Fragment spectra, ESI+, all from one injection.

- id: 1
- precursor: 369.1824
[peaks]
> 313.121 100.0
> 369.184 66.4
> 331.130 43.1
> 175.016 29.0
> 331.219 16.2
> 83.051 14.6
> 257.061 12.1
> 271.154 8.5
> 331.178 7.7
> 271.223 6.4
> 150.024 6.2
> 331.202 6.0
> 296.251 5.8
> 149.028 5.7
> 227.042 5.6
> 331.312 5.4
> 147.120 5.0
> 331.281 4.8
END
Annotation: Ion formula probably C21H25N2O4+. This scan alone may not settle the call. Observed at 45 s.

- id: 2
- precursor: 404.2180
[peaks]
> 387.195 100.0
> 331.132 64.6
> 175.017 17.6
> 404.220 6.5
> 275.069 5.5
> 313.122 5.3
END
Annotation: Reads as metal adduct ion. Observed at 45 s.

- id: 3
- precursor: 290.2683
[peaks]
> 290.270 100.0 = C16H36NO3+ precursor
> 230.249 49.2 = C14H32NO+ (C2H4O2 lost)
> 242.248 28.1 = C15H32NO+ (CH4O2 lost)
> 118.087 2.5 = C5H12NO2+
> 212.239 2.4 = C14H30N+ (C2H6O3 lost)
> 88.077 2.1
END
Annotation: Ion formula probably C16H36NO3+. Observed at 48 s.
Ranked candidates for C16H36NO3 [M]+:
- dodecyl-hydroxy-bis(2-hydroxyethyl)azanium, CCCCCCCCCCCC[N+](O)(CCO)CCO: 7%
- CCCCCCCCCCCC[N+](CO)(CO)CCO (in silico): 6%
- not listed: 87%

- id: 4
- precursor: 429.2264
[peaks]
> 369.183 100.0
> 313.121 99.9 = C22H17O2+
> 290.271 19.7
> 429.225 16.6 = C25H33O6+ precursor
> 119.086 15.2 = C9H11+
> 133.102 13.2 = C10H13+
> 386.210 12.6 = C23H30O5+•
> 257.057 12.0
> 242.249 6.2
> 175.015 5.3
> 227.051 4.6
> 230.249 4.4
END
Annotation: Ion formula probably C25H33O6+. This scan alone may not settle the call. Observed at 48 s.

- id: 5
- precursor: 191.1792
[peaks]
> 135.118 100.0 = C10H15+ (C4H8 lost)
> 121.104 48.4
> 191.180 32.2 = C14H23+ precursor
> 119.087 31.9
> 55.057 14.6
> 133.102 13.8 = C10H13+ (C4H10 lost)
> 107.081 12.6
> 115.053 11.6
> 83.087 11.1 = C6H11+
> 69.069 10.1 = C5H9+
> 105.073 8.3
> 79.058 7.2
> 93.074 6.5
> 93.080 6.5
> 57.071 5.6 = C4H9+
> 176.115 5.4
> 91.054 5.2 = C7H7+
> 119.075 4.4
END
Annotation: The ion is C14H23+. This scan alone may not settle the call. Observed at 50 s.

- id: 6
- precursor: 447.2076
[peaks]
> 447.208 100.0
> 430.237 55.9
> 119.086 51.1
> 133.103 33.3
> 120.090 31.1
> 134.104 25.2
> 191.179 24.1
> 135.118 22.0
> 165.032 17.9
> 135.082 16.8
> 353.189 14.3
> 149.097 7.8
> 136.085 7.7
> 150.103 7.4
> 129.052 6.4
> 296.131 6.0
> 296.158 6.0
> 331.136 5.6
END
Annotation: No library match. No confident formula. By mass alone: 135.118 C10H15+, 133.103 C10H13+, 119.086 C9H11+. Observed at 50 s.

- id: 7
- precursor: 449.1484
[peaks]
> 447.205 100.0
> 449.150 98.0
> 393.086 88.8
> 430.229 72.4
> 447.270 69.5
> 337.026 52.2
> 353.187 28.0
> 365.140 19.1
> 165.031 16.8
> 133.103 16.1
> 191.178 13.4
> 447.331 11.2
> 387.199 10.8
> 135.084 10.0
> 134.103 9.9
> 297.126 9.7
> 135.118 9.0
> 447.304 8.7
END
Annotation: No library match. No confident formula. Neutral losses: C4H8 to 393.086. By mass alone: 135.118 C10H15+. Observed at 50 s.

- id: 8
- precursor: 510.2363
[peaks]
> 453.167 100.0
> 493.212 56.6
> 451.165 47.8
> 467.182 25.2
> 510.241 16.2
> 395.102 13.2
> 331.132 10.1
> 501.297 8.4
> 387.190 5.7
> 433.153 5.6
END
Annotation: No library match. No confident formula. Neutral losses: NH3 to 493.212, C3H9N to 451.165. Observed at 51 s.

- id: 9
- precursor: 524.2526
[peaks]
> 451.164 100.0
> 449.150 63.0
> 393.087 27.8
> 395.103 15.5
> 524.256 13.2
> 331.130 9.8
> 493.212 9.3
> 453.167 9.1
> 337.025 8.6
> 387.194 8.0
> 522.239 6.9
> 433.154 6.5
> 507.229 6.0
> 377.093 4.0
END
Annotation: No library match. Candidate ion formulas, none certain: C32H34N3O4+ (score 0.17, explains 59%). Observed at 51 s.

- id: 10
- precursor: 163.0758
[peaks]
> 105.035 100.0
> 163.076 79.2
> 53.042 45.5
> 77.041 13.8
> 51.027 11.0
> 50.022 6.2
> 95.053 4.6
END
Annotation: Ion formula probably C10H11O2+. This scan alone may not settle the call. Some main peaks are unassigned, so the spectrum may be mixed. Observed at 53 s.

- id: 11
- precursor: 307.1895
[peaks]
> 133.065 100.0 = C9H9O+
> 163.075 42.1 = C10H11O2+
> 251.129 21.8 = C14H19O4+ (C4H8 lost)
> 149.021 16.4
> 145.101 8.5 = C11H13+
> 131.094 5.4
> 119.084 4.1
END
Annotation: Ion formula probably C18H27O4+. Observed at 53 s.
Ranked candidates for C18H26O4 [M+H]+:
- CCC(C)OCC1(c2ccc(C)cc2OC(=O)C(C)C)CO1: 15%
- Cc1ccc(C2(COCC(C)C)CO2)c(OC(=O)C(C)C)c1: 10%
- not listed: 75%

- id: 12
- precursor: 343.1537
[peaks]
> 163.076 100.0 = C10H11O2+ (*CC(C)OC(=O)c1ccccc1)
> 299.259 19.7
> 105.035 15.7 = C7H5O+ benzoyl
> 343.154 5.3 = C20H23O5+ precursor
END
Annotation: [M+H]+ of C20H22O5, probably Di(propylene glycol) dibenzoate, CC(COCC(C)OC(=O)c1ccccc1)OC(=O)c1ccccc1. Observed at 55 s.
Ranked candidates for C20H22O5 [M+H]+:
- Di(propylene glycol) dibenzoate, CC(COCC(C)OC(=O)c1ccccc1)OC(=O)c1ccccc1: 78%
- 3-(3-benzoyloxypropoxy)propyl benzoate, O=C(OCCCOCCCOC(=O)c1ccccc1)c1ccccc1: 5%
- 2-(2-benzoyloxypropoxy)propyl benzoate, CC(COC(=O)c1ccccc1)OCC(C)OC(=O)c1ccccc1: 4%
- not listed: 13%

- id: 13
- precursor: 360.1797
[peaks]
> 163.076 100.0 = C10H11O2+
> 343.156 28.9 = C20H23O5+ (NH3 lost)
> 105.034 12.4 = C7H5O+
> 360.183 6.5 = C20H26NO5+ precursor
END
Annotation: [M+NH4]+ of C20H22O5; a weak lead is Di(propylene glycol) dibenzoate, CC(COCC(C)OC(=O)c1ccccc1)OC(=O)c1ccccc1 or something close to it. Observed at 56 s.
Ranked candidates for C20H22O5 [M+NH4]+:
- Di(propylene glycol) dibenzoate, CC(COCC(C)OC(=O)c1ccccc1)OC(=O)c1ccccc1: 40%
- 3-(3-benzoyloxypropoxy)propyl benzoate, O=C(OCCCOCCCOC(=O)c1ccccc1)c1ccccc1: 8%
- 2-(2-benzoyloxypropoxy)propyl benzoate, CC(COC(=O)c1ccccc1)OCC(C)OC(=O)c1ccccc1: 4%
- 2-(1-benzoyloxypropan-2-yloxy)propyl benzoate, CC(COC(=O)c1ccccc1)OC(C)COC(=O)c1ccccc1: 3%
- not listed: 45%

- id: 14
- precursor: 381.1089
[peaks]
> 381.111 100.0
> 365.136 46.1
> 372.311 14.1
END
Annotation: Ion formula probably C20H22KO5+. Another ion of the same compound would help confirm this. Observed at 56 s.

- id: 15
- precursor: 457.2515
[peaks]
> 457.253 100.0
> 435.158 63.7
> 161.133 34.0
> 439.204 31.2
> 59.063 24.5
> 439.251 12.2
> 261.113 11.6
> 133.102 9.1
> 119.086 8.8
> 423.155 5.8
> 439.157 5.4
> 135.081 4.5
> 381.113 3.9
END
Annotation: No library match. No confident formula. By mass alone: 161.133 C12H17+, 133.102 C10H13+, 119.086 C9H11+. Observed at 57 s.

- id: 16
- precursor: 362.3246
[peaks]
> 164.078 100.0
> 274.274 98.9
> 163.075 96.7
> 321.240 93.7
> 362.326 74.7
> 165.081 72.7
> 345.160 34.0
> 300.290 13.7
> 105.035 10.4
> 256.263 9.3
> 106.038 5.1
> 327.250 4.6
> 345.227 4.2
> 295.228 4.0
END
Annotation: Ion formula probably C20H44NO4+. Observed at 59 s.

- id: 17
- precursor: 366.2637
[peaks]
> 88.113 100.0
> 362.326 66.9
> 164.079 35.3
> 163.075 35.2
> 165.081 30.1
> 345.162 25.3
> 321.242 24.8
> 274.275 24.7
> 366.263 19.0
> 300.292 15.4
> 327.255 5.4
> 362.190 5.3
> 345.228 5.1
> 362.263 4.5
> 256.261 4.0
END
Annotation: Ion formula probably C21H36NO4+. Observed at 59 s.

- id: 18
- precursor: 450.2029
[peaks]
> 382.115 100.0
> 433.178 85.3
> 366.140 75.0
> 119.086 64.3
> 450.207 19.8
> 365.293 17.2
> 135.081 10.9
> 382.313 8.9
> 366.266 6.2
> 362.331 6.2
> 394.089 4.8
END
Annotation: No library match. No confident formula. Neutral losses: NH3 to 433.178. By mass alone: 119.086 C9H11+. Observed at 59 s.

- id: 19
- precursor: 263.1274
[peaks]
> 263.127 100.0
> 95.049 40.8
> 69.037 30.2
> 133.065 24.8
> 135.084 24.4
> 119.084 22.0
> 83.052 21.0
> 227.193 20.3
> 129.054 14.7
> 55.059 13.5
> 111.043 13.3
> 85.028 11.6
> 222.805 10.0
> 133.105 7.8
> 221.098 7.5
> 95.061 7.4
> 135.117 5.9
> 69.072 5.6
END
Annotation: The ion is C15H19O4+. Observed at 60 s.

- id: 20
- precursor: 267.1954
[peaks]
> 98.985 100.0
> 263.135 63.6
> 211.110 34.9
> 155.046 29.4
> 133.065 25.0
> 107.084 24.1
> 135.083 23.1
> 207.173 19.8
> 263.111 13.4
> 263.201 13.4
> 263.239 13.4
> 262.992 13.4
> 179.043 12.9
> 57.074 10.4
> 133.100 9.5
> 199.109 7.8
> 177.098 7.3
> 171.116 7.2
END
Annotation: The ion is C16H27O3+. Another ion of the same compound would help confirm this. Some main peaks are unassigned, so the spectrum may be mixed. Observed at 60 s.

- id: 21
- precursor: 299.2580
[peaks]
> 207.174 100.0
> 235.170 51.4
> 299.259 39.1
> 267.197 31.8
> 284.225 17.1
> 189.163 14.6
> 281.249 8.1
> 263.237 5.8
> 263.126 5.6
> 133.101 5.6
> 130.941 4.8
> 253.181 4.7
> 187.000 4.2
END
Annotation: Ion formula probably C18H35O3+. Some main peaks are unassigned, so the spectrum may be mixed. Observed at 61 s.

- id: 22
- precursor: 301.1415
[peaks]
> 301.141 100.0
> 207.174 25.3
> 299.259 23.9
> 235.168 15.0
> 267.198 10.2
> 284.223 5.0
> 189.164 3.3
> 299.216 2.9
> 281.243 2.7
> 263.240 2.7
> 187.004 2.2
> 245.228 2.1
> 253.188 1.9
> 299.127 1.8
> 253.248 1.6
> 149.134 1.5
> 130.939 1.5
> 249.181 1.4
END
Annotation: Ion formula probably C16H22NaO4+. This scan alone may not settle the call. Observed at 61 s.

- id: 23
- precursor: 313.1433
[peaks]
> 149.024 100.0 = C8H5O3+
> 91.055 74.8 = C7H7+
> 301.142 33.6
> 205.087 27.3 = C12H13O3+
> 313.143 22.0 = C19H21O4+ precursor
> 299.259 5.2
> 207.175 4.0
END
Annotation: [M+H]+ of C19H20O4; probably Benzyl butyl phthalate, CCCCOC(=O)c1ccccc1C(=O)OCc1ccccc1 or a near isomer. Observed at 61 s.
Ranked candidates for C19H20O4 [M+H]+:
- Benzyl butyl phthalate, CCCCOC(=O)c1ccccc1C(=O)OCc1ccccc1: 44%
- not listed: 56%

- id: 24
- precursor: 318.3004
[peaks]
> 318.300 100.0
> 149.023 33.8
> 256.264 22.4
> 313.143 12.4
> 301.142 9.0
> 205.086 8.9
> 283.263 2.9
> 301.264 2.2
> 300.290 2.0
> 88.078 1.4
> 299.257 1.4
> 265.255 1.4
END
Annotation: The ion is C18H40NO3+. Observed at 61 s.

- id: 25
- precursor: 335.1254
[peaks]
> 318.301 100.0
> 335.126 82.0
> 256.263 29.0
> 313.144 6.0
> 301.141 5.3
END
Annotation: Ion formula probably C19H20NaO4+. Another ion of the same compound would help confirm this. Some main peaks are unassigned, so the spectrum may be mixed. Observed at 61 s.

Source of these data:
Source: Mus musculus
Run details: sex: male; material: retinal tissue; method: QTOF positive mode; time: 1 year old
Dataset: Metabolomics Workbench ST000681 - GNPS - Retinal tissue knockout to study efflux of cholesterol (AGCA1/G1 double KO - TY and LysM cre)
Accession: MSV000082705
